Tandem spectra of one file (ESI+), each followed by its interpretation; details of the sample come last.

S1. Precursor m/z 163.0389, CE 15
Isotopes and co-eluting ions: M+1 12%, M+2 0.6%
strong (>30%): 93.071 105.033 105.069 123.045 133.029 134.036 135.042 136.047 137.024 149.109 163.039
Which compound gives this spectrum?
Ion formula probably C9H7O3+. Estimated probability 0.75. RT = 29.5 min.
Candidates for C9H6O3 [M+H]+, with the chance of each: c1cc2cocc2c2c1OCO2, p=0.05; furo[3,4-f][1,3]benzodioxole, c1occ2cc3c(cc12)OCO3, p=0.04; C#Cc1cc2c(cc1O)OCO2 (in silico), p=0.03; other, p=0.88
Fragment ions: 105.033 C7H5O+ (C2H2O2 lost); 133.029 C8H5O2+ (CH2O lost); 135.042 C8H7O2+ (CO lost); 137.024 C7H5O3+ (C2H2 lost); 163.039 C9H7O3+ (precursor)

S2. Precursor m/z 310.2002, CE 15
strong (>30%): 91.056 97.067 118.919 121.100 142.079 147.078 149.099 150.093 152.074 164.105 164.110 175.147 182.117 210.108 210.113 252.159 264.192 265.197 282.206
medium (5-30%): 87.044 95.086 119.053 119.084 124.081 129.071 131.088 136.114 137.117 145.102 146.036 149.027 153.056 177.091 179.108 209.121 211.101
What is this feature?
Ion formula probably C17H28NO4+. Estimated probability 0.88. RT = 29.5 min.
Fragment ions: 87.044 C4H7O2+; 95.086 C7H11+; 119.084 C9H11+; 121.100 C9H13+; 129.071 C10H9+; 145.102 C11H13+; 147.078 C10H11O+; 150.093 C9H12NO+; 164.105 C10H14NO+; 175.147 C13H19+; 177.091 C11H13O2+; 179.108 C11H15O2+; 182.117 C10H16NO2+; 210.113 C11H16NO3+; 252.159 C14H22NO3+ (C3H6O lost); 264.192 C16H26NO2+ (CH2O2 lost); 282.206 C16H28NO3+ (CO lost)

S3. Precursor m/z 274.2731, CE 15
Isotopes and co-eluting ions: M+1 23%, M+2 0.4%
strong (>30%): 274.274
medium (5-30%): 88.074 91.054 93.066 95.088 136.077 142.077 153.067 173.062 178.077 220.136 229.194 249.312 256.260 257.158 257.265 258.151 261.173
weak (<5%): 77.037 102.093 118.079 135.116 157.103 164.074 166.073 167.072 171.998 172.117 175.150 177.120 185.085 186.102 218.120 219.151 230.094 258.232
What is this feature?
Ion formula probably C16H36NO2+. The call may need more than this one scan. RT = 29.5 min

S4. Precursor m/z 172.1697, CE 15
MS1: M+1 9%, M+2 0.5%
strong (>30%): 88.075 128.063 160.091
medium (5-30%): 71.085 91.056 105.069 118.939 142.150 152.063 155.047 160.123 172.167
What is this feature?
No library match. No formula scored well. Low-mass fragments fit 88.075 C4H10NO+, 71.085 C5H11+. RT = 29.5 min

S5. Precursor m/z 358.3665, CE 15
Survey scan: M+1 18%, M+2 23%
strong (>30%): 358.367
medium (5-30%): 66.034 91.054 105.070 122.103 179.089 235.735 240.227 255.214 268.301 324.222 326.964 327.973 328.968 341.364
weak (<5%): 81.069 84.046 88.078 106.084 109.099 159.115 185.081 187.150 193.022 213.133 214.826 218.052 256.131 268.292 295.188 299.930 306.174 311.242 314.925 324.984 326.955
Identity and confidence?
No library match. No formula scored well. Low-mass fragments fit 106.084 C4H12NO2+. RT = 29.6 min

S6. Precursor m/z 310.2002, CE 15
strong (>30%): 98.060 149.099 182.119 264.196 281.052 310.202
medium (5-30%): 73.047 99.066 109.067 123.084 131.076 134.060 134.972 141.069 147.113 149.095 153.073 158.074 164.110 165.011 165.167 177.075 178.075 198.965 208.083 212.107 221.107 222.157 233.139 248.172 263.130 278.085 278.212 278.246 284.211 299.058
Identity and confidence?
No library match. No formula scored well. Losses from the precursor: CH2O2 to 264.196. RT = 29.4 min

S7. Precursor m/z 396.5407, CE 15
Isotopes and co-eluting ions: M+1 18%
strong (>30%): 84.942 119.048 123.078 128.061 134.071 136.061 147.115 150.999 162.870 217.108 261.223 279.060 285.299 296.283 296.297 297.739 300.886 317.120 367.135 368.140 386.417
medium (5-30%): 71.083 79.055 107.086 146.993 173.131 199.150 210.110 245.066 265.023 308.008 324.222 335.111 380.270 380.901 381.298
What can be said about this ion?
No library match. No formula scored well. Low-mass fragments fit 79.055 C6H7+, 71.083 C5H11+. RT = 29.6 min

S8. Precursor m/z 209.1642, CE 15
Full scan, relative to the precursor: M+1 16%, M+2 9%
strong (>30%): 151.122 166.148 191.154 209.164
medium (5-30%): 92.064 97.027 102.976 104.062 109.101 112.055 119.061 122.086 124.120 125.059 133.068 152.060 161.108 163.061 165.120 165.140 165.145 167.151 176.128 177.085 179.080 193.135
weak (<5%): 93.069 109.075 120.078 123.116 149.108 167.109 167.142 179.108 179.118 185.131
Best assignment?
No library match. No formula scored well. Losses from the precursor: H2O to 191.154. Low-mass fragments fit 109.101 C8H13+. RT = 29.5 min

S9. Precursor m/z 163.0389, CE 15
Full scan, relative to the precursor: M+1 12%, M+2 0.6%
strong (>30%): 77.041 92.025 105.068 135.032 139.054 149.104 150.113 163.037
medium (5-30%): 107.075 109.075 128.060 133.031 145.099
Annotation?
Ion formula probably C9H7O3+. A better scan would help confirm this. Much of the strong signal is not assigned to this ion. RT = 29.6 min

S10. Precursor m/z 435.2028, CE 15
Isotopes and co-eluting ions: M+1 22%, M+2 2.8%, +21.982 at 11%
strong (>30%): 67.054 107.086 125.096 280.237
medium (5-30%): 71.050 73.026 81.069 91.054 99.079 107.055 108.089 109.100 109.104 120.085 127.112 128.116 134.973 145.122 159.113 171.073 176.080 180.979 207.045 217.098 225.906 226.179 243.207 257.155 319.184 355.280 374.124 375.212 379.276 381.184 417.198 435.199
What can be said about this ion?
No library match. No formula scored well. Low-mass fragments fit 107.086 C8H11+, 73.026 C3H5O2+, 67.054 C5H7+. RT = 29.5 min

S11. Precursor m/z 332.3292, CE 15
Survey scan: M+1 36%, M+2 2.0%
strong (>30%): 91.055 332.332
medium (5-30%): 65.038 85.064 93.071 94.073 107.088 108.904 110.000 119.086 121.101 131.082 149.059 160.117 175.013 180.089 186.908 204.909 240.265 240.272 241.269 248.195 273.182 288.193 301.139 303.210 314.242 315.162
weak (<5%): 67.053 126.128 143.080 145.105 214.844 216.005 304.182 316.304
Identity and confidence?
[M]+ of C23H42N; a weak lead is Benzyl-dimethyl-tetradecylammonium, CCCCCCCCCCCCCC[N+](C)(C)Cc1ccccc1 or something close to it. RT = 29.6 min

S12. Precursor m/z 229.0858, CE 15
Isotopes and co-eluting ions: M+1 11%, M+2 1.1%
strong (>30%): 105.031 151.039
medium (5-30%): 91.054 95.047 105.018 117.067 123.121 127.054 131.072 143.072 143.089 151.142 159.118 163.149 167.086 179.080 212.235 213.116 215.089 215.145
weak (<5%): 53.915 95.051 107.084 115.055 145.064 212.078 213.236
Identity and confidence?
Ion C14H13O3+, likely [M+H]+ of C14H12O3; structure open. Estimated probability 0.72. RT = 29.6 min.
Candidates for C14H12O3 [M+H]+, with the chance of each: Salicylic acid p-tolyl ester, Cc1ccc(OC(=O)c2ccccc2O)cc1, p=0.13; oxybenzone, COc1ccc(C(=O)c2ccccc2)c(O)c1, p=0.12; other, p=0.75
Fragment ions: 91.054 C7H7+; 105.031 C7H5O+; 115.055 C9H7+; 127.054 C10H7+; 145.064 C10H9O+ (C4H4O2 lost); 151.039 C8H7O3+ (C6H6 lost); 167.086 C13H11+ (CH2O3 lost)

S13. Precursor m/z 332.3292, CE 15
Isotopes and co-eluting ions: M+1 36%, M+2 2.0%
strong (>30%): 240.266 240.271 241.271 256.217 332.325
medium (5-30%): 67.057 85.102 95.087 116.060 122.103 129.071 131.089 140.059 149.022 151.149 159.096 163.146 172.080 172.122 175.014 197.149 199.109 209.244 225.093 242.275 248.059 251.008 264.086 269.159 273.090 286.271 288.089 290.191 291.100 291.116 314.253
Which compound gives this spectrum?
Ion formula probably C23H42N+. A better scan would help confirm this. Much of the strong signal is not assigned to this ion. RT = 29.6 min

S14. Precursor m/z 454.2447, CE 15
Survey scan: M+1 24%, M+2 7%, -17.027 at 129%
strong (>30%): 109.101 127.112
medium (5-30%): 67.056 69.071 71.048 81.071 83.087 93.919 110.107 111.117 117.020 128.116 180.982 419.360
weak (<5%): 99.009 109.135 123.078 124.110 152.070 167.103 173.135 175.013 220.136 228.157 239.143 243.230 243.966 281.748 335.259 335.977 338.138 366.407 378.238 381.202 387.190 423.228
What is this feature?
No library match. No formula scored well. Low-mass fragments fit 111.117 C8H15+, 109.101 C8H13+, 83.087 C6H11+, 81.071 C6H9+, 69.071 C5H9+. RT = 29.5 min

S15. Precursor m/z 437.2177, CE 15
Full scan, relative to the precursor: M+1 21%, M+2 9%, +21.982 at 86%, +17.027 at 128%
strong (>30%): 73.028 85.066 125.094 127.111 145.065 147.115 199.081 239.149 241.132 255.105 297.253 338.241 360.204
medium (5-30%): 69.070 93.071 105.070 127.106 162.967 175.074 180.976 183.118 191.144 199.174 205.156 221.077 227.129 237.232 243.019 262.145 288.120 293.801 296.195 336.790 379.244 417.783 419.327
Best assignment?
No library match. No formula scored well. Losses from the precursor: C2H8NO4P to 296.195. Low-mass fragments fit 93.071 C7H9+, 85.066 C5H9O+, 73.028 C3H5O2+, 69.070 C5H9+. RT = 29.5 min

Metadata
Acquired on: Waters SYNAPT G2-S
